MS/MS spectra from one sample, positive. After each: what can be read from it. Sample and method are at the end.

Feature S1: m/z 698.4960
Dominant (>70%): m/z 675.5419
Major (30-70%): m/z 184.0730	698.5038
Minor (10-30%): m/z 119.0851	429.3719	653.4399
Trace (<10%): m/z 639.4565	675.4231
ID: Precursor loses C2H7N to 653.4399. By mass alone: 119.0851 C9H11+. It comes off at 5.5 min.

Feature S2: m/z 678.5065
Dominant (>70%): m/z 469.3629 [C24H54O6P+]
Major (30-70%): m/z 184.0724 [C5H15NO4P+]
Minor (10-30%): m/z 678.5024 [C36H73NO8P+ precursor]
Trace (<10%): m/z 431.3461	431.3820	505.4046
ID: Ion C36H73NO8P+, likely [M+H]+ of C36H72NO8P; structure open. Likely class: Glycerophospholipids. (p = 0.75). It comes off at 5.5 min.
Ranked candidates for C36H72NO8P [M+H]+: CCCCCCCCCCCCCC(=O)C(O)(C(=O)CCCCCCCCCCCCC)C(O)COP(=O)([O-])OCC[N+](C)(C)C, p=0.11 | not listed, p=0.89

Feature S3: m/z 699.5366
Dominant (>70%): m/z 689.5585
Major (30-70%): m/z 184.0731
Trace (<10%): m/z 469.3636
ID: Tentative composition C37H77N2NaO6P+. This ion alone may not settle the call. Some main peaks are unassigned, so the spectrum may be mixed. It comes off at 5.5 min.

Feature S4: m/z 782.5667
Dominant (>70%): m/z 723.5385	754.5359 [C42H77NO8P+ loss of C2H4]
Major (30-70%): m/z 184.0721 [C5H15NO4P+]	664.4656 [C38H67NO6P+]
Minor (10-30%): m/z 540.4745 [C36H62NO2+]	711.5380	739.5181 [C41H74NO8P+•]	782.5624 [C44H81NO8P+ precursor]
Trace (<10%): m/z 652.4681 [C37H67NO6P+]	704.5239 [C38H75NO8P+ loss of C6H6]
ID: Tentative composition C44H81NO8P+. Likely class: Glycerophospholipids. (p = 0.75). It comes off at 5.6 min.

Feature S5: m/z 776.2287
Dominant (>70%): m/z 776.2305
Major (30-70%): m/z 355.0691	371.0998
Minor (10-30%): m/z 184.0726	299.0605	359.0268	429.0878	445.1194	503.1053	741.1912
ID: Likely siloxane background ion. (p = 0.95). It comes off at 5.6 min.

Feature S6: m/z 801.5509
Dominant (>70%): m/z 219.1738 [C15H23O+]	801.5494 [C48H73N4O6+ precursor]
Minor (10-30%): m/z 784.5250 [C48H70N3O6+ loss of NH3]
ID: Tentatively Irganox 3114, CC(C)(C)c1cc(Cn2c(=O)n(Cc3cc(C(C)(C)C)c(O)c(C(C)(C)C)c3)c(=O)n(Cc3cc(C(C)(C)C)c(O)c(C(C)(C)C)c3)c2=O)cc(C(C)(C)C)c1O (C48H69N3O6, [M+NH4]+). Likely class: Benzene and substituted derivatives. (p = 0.65). It comes off at 5.6 min.
Ranked candidates for C48H69N3O6 [M+NH4]+: Irganox 3114, CC(C)(C)c1cc(Cn2c(=O)n(Cc3cc(C(C)(C)C)c(O)c(C(C)(C)C)c3)c(=O)n(Cc3cc(C(C)(C)C)c(O)c(C(C)(C)C)c3)c2=O)cc(C(C)(C)C)c1O, p=0.65 | not listed, p=0.35

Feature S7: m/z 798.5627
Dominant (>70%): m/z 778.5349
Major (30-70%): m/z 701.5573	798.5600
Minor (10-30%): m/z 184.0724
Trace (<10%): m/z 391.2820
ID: Tentative composition C44H81NO9P+. It comes off at 5.6 min.

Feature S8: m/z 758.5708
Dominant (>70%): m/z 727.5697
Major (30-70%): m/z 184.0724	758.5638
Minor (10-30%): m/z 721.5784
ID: Tentative composition C42H81NO8P+. It comes off at 5.7 min.

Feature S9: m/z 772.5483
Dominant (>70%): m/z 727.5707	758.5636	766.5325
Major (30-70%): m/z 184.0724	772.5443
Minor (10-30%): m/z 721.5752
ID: Tentative composition C42H79NO9P+. It comes off at 5.7 min.

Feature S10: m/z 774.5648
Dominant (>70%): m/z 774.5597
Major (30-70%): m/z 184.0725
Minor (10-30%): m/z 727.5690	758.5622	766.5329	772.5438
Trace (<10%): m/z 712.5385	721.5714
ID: A weak lead: PC 34:2;O, C42H80NO9P, [M+H]+. It comes off at 5.7 min.

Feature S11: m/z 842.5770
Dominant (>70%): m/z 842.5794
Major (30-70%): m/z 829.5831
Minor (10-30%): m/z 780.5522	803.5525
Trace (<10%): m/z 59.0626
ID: Tentative composition C50H76N5O6+. This ion alone may not settle the call. It comes off at 5.8 min.

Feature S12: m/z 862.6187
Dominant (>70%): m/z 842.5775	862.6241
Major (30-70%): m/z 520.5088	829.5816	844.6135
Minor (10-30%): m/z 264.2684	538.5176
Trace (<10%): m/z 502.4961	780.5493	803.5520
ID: Tentative composition C46H88NO13+. This scan alone may not settle the call. It comes off at 5.9 min.

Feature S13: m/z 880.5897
Dominant (>70%): m/z 603.5349 [C39H71O4+]
Major (30-70%): m/z 520.5076 [C34H66NO2+]	842.5774 [C42H85NO13P+ loss of C3H2]	844.6130	862.6239
Minor (10-30%): m/z 264.2685 [C18H34N+]	829.5844	863.5604 [C45H84O13P+ loss of NH3]	880.5872 [C45H87NO13P+ precursor]
Trace (<10%): m/z 502.4962 [C34H64NO+]
ID: Tentative composition C45H87NO13P+. (p = 0.86). It comes off at 5.9 min.

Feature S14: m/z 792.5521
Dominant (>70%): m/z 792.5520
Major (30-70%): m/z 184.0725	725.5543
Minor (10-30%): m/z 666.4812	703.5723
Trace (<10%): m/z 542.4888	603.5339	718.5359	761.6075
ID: Tentative composition C45H79NO8P+. It comes off at 6.0 min.

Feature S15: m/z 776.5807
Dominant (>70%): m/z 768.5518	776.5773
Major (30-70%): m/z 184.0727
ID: Tentative composition C42H83NO9P+. This scan alone may not settle the call. It comes off at 6.1 min.

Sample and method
Source: Homo sapiens
Study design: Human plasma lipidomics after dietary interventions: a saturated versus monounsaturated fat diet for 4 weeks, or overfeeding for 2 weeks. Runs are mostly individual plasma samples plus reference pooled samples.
Material: plasma
Dataset: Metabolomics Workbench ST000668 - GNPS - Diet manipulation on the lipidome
